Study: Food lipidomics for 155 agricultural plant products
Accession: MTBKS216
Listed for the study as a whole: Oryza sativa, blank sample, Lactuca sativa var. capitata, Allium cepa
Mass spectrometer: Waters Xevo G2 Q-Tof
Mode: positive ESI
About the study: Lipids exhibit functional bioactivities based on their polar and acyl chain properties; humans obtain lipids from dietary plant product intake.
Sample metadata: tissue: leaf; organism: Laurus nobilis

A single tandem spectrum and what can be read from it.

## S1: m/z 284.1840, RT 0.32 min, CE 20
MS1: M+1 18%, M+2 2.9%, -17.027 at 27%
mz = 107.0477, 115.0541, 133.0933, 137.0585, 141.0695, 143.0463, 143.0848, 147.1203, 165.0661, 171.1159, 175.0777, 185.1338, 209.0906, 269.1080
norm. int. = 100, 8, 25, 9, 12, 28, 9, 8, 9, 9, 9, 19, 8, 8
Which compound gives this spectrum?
Best ion formula, uncertain: C15H26NO4+.
